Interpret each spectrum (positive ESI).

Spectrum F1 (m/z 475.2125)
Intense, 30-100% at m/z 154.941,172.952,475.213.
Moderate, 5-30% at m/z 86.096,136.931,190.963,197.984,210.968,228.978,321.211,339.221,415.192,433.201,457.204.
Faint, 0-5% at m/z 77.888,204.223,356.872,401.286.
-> Precursor loses C2H2O to 433.201, C2H4O2 to 415.192. Fragments with one fitting formula: 86.096 C5H12N+. Eluted at 6.4 min.

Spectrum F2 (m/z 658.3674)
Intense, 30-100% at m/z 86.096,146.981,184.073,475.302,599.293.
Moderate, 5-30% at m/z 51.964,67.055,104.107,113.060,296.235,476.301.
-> Best ion formula, uncertain: C31H58NNaO10P+. Eluted at 6.4 min.
Peak formulas, by exact mass: 599.293 C28H49NaO10P+ (loss of C3H9N); 476.301 C26H46NaO4P+•; 146.981 C2H5NaO4P+; 113.060 C6H9O2+; 104.107 C5H14NO+; 86.096 C5H12N+; 67.055 C5H7+

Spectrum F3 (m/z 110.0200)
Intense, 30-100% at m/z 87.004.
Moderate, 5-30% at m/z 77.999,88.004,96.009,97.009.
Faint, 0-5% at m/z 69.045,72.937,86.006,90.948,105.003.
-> Likely magnesium adduct ion: MgC2H4N3O+. This scan alone may not settle the call. Estimated probability 0.89. Eluted at 6.4 min.

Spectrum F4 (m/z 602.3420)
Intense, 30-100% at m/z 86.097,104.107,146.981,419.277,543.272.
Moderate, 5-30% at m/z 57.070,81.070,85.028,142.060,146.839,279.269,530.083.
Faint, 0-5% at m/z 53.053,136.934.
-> Tentatively the lipid PC 20:1;O (C28H54NO9P, [M+Na]+). Estimated probability 0.67. Eluted at 6.4 min.
Peak formulas, by exact mass: 146.981 C2H5NaO4P+; 104.107 C5H14NO+; 86.097 C5H12N+; 85.028 C4H5O2+; 81.070 C6H9+; 57.070 C4H9+

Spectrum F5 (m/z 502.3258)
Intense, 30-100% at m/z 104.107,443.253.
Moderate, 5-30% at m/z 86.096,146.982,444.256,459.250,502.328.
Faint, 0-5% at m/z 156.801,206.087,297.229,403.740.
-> Ion C24H50NNaO6P+, likely [M+Na]+ of C24H50NO6P; structure open. Estimated probability 1.00. Eluted at 6.4 min.
Peak formulas, by exact mass: 502.328 C24H50NNaO6P+ (precursor); 443.253 C21H41NaO6P+ (loss of C3H9N); 146.982 C2H5NaO4P+; 104.107 C5H14NO+; 86.096 C5H12N+

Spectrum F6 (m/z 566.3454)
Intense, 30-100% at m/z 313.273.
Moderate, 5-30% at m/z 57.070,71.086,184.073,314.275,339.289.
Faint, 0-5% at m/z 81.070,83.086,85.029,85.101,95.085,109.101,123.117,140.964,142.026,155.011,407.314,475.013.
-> Tentatively the lipid PE 22:1;O (C27H52NO9P, [M+H]+). Estimated probability 0.78. Eluted at 6.5 min.
Peak formulas, by exact mass: 339.289 C21H39O3+; 313.273 C19H37O3+; 184.073 C5H15NO4P+; 85.029 C4H5O2+; 71.086 C5H11+; 57.070 C4H9+

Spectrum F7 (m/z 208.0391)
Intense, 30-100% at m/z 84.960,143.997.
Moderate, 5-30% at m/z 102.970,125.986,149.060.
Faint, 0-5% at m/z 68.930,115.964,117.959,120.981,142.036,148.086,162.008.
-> Likely calcium adduct ion: CaC7H10N3O2+. Estimated probability 0.80. Eluted at 6.5 min.

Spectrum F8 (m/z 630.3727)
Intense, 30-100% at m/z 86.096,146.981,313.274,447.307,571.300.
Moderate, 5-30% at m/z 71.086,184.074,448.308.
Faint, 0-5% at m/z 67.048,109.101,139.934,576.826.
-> Tentatively the lipid PC 22:1;O (C30H58NO9P, [M+Na]+). Estimated probability 0.65. Eluted at 6.5 min.
Peak formulas, by exact mass: 571.300 C27H49NaO9P+ (loss of C3H9N); 447.307 C25H44NaO5+; 313.274 C19H37O3+; 146.981 C2H5NaO4P+; 109.101 C8H13+; 86.096 C5H12N+; 71.086 C5H11+

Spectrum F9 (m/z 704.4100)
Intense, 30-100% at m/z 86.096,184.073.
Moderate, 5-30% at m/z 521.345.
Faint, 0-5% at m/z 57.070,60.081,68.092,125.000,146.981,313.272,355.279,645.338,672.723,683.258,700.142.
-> Best ion formula, uncertain: C33H64NNaO11P+. Estimated probability 0.59. Eluted at 6.5 min.
Peak formulas, by exact mass: 86.096 C5H12N+

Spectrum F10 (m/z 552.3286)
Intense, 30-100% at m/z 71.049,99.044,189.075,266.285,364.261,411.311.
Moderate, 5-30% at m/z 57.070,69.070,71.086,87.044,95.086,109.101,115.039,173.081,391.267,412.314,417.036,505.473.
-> Tentatively the lipid PE 21:1;O (C26H50NO9P, [M+H]+). Estimated probability 0.54. Eluted at 6.5 min.
Peak formulas, by exact mass: 411.311 C24H43O5+; 364.261 C18H39NO4P+; 189.075 C8H13O5+; 173.081 C8H13O4+; 115.039 C5H7O3+; 109.101 C8H13+; 99.044 C5H7O2+; 95.086 C7H11+; 87.044 C4H7O2+; 71.086 C5H11+; 71.049 C4H7O+; 69.070 C5H9+; 57.070 C4H9+

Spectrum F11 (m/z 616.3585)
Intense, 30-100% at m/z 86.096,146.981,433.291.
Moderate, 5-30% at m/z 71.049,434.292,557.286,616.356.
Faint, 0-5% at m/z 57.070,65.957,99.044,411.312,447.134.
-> Tentatively the lipid PC 21:1;O (C29H56NO9P, [M+Na]+). Estimated probability 0.59. Eluted at 6.6 min.
Peak formulas, by exact mass: 616.356 C29H56NNaO9P+ (precursor); 557.286 C26H47NaO9P+ (loss of C3H9N); 433.291 C24H42NaO5+; 146.981 C2H5NaO4P+; 99.044 C5H7O2+; 86.096 C5H12N+; 71.049 C4H7O+; 57.070 C4H9+

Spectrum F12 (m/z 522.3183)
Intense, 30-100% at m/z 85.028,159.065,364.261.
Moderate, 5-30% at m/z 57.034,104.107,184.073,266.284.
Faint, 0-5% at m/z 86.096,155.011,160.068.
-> Tentatively the lipid PE O-20:2;O (C25H48NO8P, [M+H]+). Estimated probability 0.91. Eluted at 6.6 min.
Peak formulas, by exact mass: 364.261 C18H39NO4P+; 266.284 C18H36N+; 184.073 C5H15NO4P+; 159.065 C7H11O4+; 104.107 C5H14NO+; 86.096 C5H12N+; 85.028 C4H5O2+; 57.034 C3H5O+

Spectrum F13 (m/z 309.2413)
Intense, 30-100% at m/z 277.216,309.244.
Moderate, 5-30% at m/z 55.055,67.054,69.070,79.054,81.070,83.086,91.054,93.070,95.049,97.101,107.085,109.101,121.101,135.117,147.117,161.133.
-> Probably FA 18:3;O methyl ester, C19H32O3, as [M+H]+. Estimated probability 0.72. Eluted at 6.6 min.
Peak formulas, by exact mass: 309.244 C19H33O3+ (precursor); 277.216 C18H29O2+ (loss of CH4O); 161.133 C12H17+; 147.117 C11H15+; 135.117 C10H15+; 121.101 C9H13+; 109.101 C8H13+; 107.085 C8H11+; 97.101 C7H13+; 95.049 C6H7O+; 93.070 C7H9+; 91.054 C7H7+; 83.086 C6H11+; 81.070 C6H9+; 79.054 C6H7+; 69.070 C5H9+; 67.054 C5H7+; 55.055 C4H7+

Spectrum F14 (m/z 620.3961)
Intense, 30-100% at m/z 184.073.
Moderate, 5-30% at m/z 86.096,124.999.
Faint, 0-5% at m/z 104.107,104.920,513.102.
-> Fragments with one fitting formula: 86.096 C5H12N+. Ranked ion formulas (unconfirmed): C29H59NNaO11+, score 0.21. Eluted at 6.6 min.

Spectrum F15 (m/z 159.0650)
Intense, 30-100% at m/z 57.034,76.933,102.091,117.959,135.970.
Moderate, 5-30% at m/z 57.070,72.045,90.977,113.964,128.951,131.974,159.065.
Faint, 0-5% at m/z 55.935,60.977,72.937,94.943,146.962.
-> Best ion formula, uncertain: C7H11O4+. This scan alone may not settle the call. Eluted at 6.6 min.

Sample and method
Sample origin: Mus musculus
Instrument: Q Exactive
Preparation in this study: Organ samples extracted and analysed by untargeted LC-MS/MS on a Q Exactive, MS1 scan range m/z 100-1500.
Sample: material: heart; sex: female
Project: ABX 3D Mouse Plates 22-28
